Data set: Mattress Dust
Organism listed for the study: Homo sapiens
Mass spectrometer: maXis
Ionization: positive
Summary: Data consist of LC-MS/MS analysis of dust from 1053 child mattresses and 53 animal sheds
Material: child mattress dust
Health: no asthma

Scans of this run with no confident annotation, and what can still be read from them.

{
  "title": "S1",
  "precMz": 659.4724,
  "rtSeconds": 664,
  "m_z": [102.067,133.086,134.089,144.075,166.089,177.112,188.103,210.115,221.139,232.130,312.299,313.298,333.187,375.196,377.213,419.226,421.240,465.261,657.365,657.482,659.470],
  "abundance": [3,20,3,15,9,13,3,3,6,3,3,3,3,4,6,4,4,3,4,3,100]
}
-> [M+Na]+ of C34H68O10; a weak lead is CCCCCCCCCCCCCCCCCC(=O)OCCOCCOCCOCCOCCOCCOCCOCCO or something close to it. A better scan would help confirm this. Confidence 0.55.
Structure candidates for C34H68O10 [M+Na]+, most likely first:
55% CCCCCCCCCCCCCCCCCC(=O)OCCOCCOCCOCCOCCOCCOCCOCCO
45% not listed

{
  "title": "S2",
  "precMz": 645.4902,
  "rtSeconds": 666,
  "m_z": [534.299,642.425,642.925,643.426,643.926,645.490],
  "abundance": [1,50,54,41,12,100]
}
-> Ion formula probably C34H70NaO9+. This ion alone may not settle the call. Some main peaks are unassigned, so the spectrum may be mixed.

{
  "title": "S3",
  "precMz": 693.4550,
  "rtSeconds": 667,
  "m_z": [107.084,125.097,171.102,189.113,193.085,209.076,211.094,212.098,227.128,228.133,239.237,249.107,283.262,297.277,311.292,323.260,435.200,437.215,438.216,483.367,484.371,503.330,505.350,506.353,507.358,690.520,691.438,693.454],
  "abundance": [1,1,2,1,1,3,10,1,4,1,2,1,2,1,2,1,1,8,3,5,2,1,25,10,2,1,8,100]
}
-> Ion formula probably C37H66NaO10+.

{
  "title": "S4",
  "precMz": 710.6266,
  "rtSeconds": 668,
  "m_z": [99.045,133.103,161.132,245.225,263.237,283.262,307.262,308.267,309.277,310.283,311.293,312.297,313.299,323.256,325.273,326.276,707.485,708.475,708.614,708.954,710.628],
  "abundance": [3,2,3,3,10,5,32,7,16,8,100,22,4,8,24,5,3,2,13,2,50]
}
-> Ion formula probably C43H84NO6+. Confidence 0.51.

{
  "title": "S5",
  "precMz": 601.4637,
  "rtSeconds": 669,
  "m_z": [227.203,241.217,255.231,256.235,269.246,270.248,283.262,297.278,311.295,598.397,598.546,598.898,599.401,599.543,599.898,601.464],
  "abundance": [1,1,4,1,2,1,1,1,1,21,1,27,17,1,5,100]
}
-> Ion formula C32H66NaO8+; adduct and structure open. This ion alone may not settle the call.

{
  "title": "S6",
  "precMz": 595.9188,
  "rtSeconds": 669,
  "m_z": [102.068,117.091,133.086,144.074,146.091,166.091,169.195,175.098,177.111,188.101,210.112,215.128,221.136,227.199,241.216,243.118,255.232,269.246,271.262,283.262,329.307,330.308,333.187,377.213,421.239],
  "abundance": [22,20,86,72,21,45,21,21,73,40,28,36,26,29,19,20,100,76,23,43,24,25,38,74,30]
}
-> Fragments with one fitting formula: 169.195 C12H25+, 146.091 C5H12N3O2+.

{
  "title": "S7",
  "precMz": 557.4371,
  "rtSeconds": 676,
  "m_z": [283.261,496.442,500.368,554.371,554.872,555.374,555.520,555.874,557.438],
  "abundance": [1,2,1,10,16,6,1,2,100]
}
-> Ion formula C30H62NaO7+; adduct and structure open. This ion alone may not settle the call.

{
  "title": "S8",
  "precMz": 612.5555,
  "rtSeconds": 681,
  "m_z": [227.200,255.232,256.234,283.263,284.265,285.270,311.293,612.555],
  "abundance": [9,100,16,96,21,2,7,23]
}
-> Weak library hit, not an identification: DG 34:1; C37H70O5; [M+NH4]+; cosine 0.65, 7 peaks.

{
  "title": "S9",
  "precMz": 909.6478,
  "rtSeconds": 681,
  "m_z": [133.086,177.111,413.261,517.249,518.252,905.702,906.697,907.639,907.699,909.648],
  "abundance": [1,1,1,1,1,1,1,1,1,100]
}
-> Ion formula probably C46H94NaO15+. This ion alone may not settle the call.

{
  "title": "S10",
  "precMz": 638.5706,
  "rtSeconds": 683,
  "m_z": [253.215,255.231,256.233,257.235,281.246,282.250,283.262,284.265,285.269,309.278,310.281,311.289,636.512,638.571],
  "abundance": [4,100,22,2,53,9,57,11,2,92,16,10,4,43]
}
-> Ion C39H76NO5+, likely [M]+ of C39H76NO5; structure open. Confidence 0.76.
Structure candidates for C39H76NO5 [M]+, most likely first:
15% CCCCCCCCC=CCCCCCCCC(=O)OCC[N+](C)(CCO)CCOC(=O)CCCCCCCCCCCCC (in silico)
85% not listed

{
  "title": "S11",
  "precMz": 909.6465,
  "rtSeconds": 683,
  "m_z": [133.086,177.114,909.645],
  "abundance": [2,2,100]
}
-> Ion C46H94NaO15+, likely [M+Na]+ of C46H94O15; structure open. This ion alone may not settle the call. Confidence 0.72.

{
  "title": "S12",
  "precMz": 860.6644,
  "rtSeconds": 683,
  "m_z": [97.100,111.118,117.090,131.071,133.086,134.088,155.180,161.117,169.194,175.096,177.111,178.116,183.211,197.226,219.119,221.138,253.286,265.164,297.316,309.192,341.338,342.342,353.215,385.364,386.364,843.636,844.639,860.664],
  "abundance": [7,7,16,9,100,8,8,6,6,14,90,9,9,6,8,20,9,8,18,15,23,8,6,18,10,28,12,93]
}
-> Mass differences fit NH3 to 843.636. Ion C44H94NO14+, likely [M+NH4]+ of C44H90O14; structure open. Confidence 0.73.
Structure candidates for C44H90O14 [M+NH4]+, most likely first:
33% CCCCCCCCCCCCCCCCCCOCCOCCOCCOCCOCCOCCOCCOCCOCCOCCOCCOCCOCCO
67% not listed

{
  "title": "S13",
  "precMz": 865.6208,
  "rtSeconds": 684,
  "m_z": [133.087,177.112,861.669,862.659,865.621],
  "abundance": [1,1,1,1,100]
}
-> Ion formula probably C44H90NaO14+.

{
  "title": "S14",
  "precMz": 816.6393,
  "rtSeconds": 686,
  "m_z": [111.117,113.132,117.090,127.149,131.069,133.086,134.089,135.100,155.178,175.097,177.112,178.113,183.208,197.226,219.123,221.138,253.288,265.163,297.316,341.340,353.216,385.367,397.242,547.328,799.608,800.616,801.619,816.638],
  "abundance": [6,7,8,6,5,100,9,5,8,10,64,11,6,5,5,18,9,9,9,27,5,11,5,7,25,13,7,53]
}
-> Mass differences fit NH3 to 799.608. [M+NH4]+ of C42H86O13; a weak lead is CCCCCCCCCCCCCCCCCCOCCOCCOCCOCCOCCOCCOCCOCCOCCOCCOCCOCCO or something close to it. Confidence 0.52.
Structure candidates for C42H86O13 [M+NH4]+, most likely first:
40% CCCCCCCCCCCCCCCCCCOCCOCCOCCOCCOCCOCCOCCOCCOCCOCCOCCOCCO
3% CC(CCC(COCCOCCOCCOCCOCCOCCOCCOCCOCCOCCOCCOCCO)C(C)CC(C)(C)C)CC(C)(C)C
57% not listed

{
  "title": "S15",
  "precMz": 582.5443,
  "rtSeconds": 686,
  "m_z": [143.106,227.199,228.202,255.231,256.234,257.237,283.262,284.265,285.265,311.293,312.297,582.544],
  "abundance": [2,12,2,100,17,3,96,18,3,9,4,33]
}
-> Ion formula probably C36H72NO4+. Likely class: Fatty Acyls. Confidence 0.82.

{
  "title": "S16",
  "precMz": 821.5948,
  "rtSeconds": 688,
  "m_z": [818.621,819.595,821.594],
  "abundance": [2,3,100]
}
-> Ion formula C42H86NaO13+; adduct and structure open. This ion alone may not settle the call.

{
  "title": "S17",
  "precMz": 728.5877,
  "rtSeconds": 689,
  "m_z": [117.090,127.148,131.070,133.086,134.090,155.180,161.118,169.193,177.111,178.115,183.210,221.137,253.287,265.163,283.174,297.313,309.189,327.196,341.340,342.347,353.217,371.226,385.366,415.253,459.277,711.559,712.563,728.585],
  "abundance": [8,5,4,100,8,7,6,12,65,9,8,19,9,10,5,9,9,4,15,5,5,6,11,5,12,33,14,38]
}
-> Mass differences fit NH3 to 711.559. [M+NH4]+ of C38H78O11; a weak lead is CCCCCCCCCCCCCCCCCCOCCOCCOCCOCCOCCOCCOCCOCCOCCOCCO or something close to it. A better scan would help confirm this. Confidence 0.51.
Structure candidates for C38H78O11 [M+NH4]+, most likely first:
31% CCCCCCCCCCCCCCCCCCOCCOCCOCCOCCOCCOCCOCCOCCOCCOCCO
69% not listed

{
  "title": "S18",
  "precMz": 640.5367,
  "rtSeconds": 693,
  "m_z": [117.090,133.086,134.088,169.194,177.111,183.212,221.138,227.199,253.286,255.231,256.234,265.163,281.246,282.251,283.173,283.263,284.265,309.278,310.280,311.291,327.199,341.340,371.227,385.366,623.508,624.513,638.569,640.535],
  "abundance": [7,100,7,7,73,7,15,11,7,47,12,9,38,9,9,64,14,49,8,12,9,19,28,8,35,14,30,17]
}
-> Mass differences fit NH3 to 623.508. Ion C34H74NO9+, likely [M+NH4]+ of C34H70O9; structure open. Confidence 0.76.
Structure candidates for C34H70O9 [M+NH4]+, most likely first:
52% CCCCCCCCCCCCCCCCCCOCCOCCOCCOCCOCCOCCOCCOCCO
48% not listed

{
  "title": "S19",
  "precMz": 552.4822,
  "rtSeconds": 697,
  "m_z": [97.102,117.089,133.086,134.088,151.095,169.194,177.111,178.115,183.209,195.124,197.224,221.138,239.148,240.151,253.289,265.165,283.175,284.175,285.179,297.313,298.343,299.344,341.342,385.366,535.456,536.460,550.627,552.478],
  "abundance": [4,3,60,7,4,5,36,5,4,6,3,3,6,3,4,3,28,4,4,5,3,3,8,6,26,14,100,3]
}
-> Mass differences fit NH3 to 535.456. Assigned ions: 535.456 C30H63O7+, 283.175 C12H27O7+, 195.124 C8H19O5+. Ion C30H66NO7+, likely [M+NH4]+ of C30H62O7; structure open. Confidence 0.83.
Structure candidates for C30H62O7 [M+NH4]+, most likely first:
48% CCCCCCCCCCCCCCCCCCOCCOCCOCCOCCOCCOCCO
52% not listed
